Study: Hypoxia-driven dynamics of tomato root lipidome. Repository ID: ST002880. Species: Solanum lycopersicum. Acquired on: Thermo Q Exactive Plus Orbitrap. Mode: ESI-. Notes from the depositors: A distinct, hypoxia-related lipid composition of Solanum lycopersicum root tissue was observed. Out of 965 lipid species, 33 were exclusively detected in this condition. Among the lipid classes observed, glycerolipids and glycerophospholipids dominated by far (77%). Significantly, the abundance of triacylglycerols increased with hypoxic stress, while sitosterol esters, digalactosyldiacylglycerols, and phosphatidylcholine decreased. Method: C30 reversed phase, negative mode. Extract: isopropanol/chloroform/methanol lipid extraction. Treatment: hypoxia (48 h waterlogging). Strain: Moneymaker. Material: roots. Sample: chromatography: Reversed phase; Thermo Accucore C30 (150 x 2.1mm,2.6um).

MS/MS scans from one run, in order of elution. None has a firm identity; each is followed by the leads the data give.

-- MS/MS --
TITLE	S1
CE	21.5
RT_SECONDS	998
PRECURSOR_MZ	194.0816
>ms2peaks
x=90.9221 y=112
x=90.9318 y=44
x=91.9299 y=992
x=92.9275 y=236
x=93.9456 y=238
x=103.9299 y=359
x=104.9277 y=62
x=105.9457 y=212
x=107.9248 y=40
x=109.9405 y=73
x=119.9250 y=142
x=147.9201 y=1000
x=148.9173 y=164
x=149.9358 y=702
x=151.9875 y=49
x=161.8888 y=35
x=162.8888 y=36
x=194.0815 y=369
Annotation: Likely inorganic or metal-containing ion. Estimated probability 0.80. The spectrum may be mixed.

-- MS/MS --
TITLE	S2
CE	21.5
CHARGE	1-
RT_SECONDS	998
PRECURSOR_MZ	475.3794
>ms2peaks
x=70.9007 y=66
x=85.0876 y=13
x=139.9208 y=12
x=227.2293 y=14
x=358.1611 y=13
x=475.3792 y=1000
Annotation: Tentative composition C30H51O4-.

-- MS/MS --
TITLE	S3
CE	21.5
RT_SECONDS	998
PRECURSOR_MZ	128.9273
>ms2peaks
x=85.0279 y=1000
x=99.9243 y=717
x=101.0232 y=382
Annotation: Likely inorganic or metal-containing ion. A better scan would help confirm this. Estimated probability 0.78. The spectrum may be mixed.
